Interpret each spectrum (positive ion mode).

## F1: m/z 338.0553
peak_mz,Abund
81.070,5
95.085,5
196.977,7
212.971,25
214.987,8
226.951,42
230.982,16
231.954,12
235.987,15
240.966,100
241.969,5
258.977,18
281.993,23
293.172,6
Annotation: Likely inorganic or metal-containing ion. Confidence 0.80. RT 6.5 min.

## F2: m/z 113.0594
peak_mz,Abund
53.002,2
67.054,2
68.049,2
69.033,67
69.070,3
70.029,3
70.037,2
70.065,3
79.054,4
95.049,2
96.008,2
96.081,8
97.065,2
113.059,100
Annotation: Tentatively (Hydroxyethyl)methacrylate, C=C(C)C(=O)OCCO (C6H10O3, [M+H-H2O]+). Confidence 0.67. RT 6.5 min.
Possible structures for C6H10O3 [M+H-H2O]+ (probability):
  (Hydroxyethyl)methacrylate, C=C(C)C(=O)OCCO, p=0.67
  something else, p=0.33

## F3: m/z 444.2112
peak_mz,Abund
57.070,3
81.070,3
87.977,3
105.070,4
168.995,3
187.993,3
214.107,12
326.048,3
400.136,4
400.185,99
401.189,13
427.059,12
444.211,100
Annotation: Ranked ion formulas (unconfirmed): C23H30N3O6+ 0.20. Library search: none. RT 6.5 min.

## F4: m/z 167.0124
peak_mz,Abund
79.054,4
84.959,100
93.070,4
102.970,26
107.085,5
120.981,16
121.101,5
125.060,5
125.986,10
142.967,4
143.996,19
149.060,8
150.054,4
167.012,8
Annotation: Likely inorganic or metal-containing ion. Confidence 0.80. RT 6.6 min.

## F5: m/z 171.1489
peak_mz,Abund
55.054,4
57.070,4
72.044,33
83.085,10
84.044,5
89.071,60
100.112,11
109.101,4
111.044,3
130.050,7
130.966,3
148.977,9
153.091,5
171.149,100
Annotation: Tentatively 3-Cyclohexyl-1,1-dimethylurea, CN(C)C(=O)NC1CCCCC1 (C9H18N2O, [M+H]+). Confidence 0.61. RT 6.6 min.
Possible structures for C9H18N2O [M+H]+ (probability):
  3-Cyclohexyl-1,1-dimethylurea, CN(C)C(=O)NC1CCCCC1, p=0.61
  something else, p=0.39

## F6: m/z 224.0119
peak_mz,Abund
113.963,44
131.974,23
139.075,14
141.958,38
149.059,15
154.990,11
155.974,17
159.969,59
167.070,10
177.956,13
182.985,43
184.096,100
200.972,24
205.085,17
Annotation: Probably not a sample metabolite as such: iron adduct ion, FeC7H10N3O2+. Confidence 0.90. RT 6.6 min.

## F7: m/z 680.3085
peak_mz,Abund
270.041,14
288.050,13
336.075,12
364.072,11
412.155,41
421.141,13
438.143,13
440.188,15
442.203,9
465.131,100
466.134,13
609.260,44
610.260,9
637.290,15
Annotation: Formula: undetermined. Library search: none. RT 6.6 min.

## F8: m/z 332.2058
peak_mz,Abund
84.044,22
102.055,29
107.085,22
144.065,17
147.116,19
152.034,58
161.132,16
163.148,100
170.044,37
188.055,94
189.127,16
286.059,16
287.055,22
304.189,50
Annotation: Small ions: 163.148 C12H19+, 161.132 C12H17+, 147.116 C11H15+, 144.065 C6H10NO3+, 107.085 C8H11+, 102.055 C4H8NO2+, 84.044 C4H6NO+. Formula: undetermined. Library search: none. RT 6.6 min.

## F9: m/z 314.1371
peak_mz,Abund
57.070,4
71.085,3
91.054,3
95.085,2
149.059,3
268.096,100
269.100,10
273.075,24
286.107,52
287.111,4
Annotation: Losses from the precursor: C2H4 to 286.107, C2H6O to 268.096. Tentatively Coumarin 314, CCOC(=O)c1cc2cc3c4c(c2oc1=O)CCCN4CCC3 (C18H19NO4, [M+H]+). Likely class: Coumarins and derivatives. Confidence 0.59. RT 6.7 min.
Possible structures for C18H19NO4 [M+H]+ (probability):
  Coumarin 314, CCOC(=O)c1cc2cc3c4c(c2oc1=O)CCCN4CCC3, p=0.59
  something else, p=0.41

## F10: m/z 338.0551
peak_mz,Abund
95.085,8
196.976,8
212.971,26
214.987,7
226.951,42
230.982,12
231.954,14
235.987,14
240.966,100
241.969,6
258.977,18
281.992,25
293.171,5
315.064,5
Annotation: Likely inorganic or metal-containing ion. Confidence 0.80. RT 6.7 min.

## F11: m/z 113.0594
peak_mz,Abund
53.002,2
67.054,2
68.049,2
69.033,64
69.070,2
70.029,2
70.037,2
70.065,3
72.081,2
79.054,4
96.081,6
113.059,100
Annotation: Tentatively (Hydroxyethyl)methacrylate, C=C(C)C(=O)OCCO (C6H10O3, [M+H-H2O]+). Confidence 0.67. RT 6.7 min.
Possible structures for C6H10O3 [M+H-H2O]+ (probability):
  (Hydroxyethyl)methacrylate, C=C(C)C(=O)OCCO, p=0.67
  something else, p=0.33

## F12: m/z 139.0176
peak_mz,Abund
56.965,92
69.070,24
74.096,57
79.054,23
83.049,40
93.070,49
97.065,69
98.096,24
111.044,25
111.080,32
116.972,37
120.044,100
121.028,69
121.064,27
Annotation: Probably not a sample metabolite as such: calcium adduct ion, CaC4H7N2O+. A better scan would help confirm this. Confidence 0.77. RT 6.7 min.

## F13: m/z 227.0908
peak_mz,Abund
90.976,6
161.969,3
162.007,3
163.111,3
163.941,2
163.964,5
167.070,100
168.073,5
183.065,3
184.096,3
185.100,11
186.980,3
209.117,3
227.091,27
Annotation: Losses from the precursor: C2H4O2 to 167.070. Likely formula C11H14O5 ([M+H]+, ion C11H15O5+). Confidence 0.80. RT 6.7 min.

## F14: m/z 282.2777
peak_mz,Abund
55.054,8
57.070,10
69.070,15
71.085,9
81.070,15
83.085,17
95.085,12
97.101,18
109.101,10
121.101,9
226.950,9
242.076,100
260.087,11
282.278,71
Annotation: Composition C18H36NO+; not identified further. RT 6.7 min.

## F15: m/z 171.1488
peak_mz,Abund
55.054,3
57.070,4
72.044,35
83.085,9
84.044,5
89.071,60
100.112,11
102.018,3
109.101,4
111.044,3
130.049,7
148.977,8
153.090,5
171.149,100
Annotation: Tentatively 3-Cyclohexyl-1,1-dimethylurea, CN(C)C(=O)NC1CCCCC1 (C9H18N2O, [M+H]+). Confidence 0.61. RT 6.8 min.
Possible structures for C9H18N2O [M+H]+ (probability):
  3-Cyclohexyl-1,1-dimethylurea, CN(C)C(=O)NC1CCCCC1, p=0.61
  something else, p=0.39

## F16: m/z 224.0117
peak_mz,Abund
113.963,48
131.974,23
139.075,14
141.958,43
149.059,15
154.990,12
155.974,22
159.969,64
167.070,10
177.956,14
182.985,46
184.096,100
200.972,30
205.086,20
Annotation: Probably not a sample metabolite as such: iron adduct ion, FeC7H10N3O2+. Confidence 0.90. RT 6.8 min.

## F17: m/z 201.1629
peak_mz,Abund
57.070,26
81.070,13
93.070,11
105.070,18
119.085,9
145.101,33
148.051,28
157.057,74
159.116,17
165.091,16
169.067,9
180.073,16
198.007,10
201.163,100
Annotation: Losses from the precursor: C3H6 to 159.116, C4H8 to 145.101. Ion formula probably C15H21+. RT 6.8 min.

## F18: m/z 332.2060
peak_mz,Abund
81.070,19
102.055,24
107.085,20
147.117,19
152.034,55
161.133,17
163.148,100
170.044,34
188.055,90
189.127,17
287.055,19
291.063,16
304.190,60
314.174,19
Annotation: Small ions: 163.148 C12H19+, 161.133 C12H17+, 147.117 C11H15+, 107.085 C8H11+, 102.055 C4H8NO2+, 81.070 C6H9+. Formula: undetermined. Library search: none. RT 6.8 min.

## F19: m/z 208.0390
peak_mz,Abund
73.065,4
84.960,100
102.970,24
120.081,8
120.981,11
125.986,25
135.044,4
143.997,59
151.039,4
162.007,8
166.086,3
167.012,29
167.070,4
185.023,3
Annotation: Probably not a sample metabolite as such: calcium adduct ion, CaC7H10N3O2+. A better scan would help confirm this. Confidence 0.79. RT 6.8 min.

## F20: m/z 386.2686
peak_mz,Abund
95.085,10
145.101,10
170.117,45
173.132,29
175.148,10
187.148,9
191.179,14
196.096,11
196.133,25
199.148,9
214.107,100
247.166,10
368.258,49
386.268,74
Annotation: Losses from the precursor: H2O to 368.258. Likely formula C24H35NO3 ([M+H]+, ion C24H36NO3+). Confidence 0.91. RT 6.8 min.

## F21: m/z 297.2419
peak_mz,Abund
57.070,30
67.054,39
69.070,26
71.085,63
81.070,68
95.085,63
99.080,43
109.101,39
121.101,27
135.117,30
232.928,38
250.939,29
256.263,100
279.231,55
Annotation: Losses from the precursor: H2O to 279.231. Composition C18H33O3+; not identified further. Confidence 1.00. RT 6.8 min.

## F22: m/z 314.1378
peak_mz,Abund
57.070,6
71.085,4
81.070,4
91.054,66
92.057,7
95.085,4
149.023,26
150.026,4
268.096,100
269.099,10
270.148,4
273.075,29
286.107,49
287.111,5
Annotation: Losses from the precursor: C2H4 to 286.107, C2H6O to 268.096. [M+H]+ of C18H19NO4, probably Coumarin 314, CCOC(=O)c1cc2cc3c4c(c2oc1=O)CCCN4CCC3. Likely class: Coumarins and derivatives. Confidence 0.79. RT 6.9 min.
Possible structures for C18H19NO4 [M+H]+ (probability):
  Coumarin 314, CCOC(=O)c1cc2cc3c4c(c2oc1=O)CCCN4CCC3, p=0.79
  something else, p=0.21

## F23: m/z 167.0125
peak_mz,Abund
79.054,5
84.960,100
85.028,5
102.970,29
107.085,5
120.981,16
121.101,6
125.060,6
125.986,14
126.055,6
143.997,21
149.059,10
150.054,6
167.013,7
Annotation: Likely inorganic or metal-containing ion. Confidence 0.80. RT 6.9 min.

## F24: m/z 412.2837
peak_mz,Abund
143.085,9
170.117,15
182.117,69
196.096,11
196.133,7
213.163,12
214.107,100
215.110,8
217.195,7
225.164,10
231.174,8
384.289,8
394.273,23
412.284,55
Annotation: Losses from the precursor: H2O to 394.273. Composition C26H38NO3+; not identified further. Confidence 0.99. RT 6.9 min.

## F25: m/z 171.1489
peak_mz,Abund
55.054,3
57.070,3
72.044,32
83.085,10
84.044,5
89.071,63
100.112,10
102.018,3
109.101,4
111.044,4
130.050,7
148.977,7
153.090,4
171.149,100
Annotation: Tentatively 3-Cyclohexyl-1,1-dimethylurea, CN(C)C(=O)NC1CCCCC1 (C9H18N2O, [M+H]+). Confidence 0.62. RT 6.9 min.
Possible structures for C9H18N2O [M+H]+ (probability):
  3-Cyclohexyl-1,1-dimethylurea, CN(C)C(=O)NC1CCCCC1, p=0.62
  something else, p=0.38

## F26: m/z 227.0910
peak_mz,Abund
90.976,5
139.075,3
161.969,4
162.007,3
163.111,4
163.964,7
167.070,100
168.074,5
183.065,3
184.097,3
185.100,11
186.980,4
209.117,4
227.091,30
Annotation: Losses from the precursor: C2H4O2 to 167.070. Likely formula C11H14O5 ([M+H]+, ion C11H15O5+). Confidence 0.81. RT 6.9 min.

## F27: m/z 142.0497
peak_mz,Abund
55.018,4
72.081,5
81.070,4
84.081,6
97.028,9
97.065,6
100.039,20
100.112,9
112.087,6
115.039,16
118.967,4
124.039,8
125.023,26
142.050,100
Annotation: Losses from the precursor: NH3 to 125.023, HCN to 115.039, C2H2O to 100.039, CH3NO to 97.028. Composition C6H8NO3+; not identified further. A better scan would help confirm this. Confidence 0.97. RT 7.0 min.

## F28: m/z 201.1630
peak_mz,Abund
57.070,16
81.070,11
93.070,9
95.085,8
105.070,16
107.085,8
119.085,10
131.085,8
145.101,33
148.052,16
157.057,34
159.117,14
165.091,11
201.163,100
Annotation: Losses from the precursor: C3H6 to 159.117, C4H8 to 145.101. Ion formula probably C15H21+. Confidence 0.76. RT 7.0 min.

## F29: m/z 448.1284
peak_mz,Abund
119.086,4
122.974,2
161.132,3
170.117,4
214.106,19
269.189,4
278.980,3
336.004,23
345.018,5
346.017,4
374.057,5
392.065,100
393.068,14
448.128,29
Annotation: Losses from the precursor: C4H8 to 392.065. Ion formula probably C14H26NO15+. May be an in-source fragment. Confidence 0.53. RT 7.0 min.

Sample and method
Mass spectrometer: Q Exactive
Extract: ethyl acetate
Run type: standard
Method: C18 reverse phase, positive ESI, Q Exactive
Title: Chemical and Genetic Fungal Diversity
Accession: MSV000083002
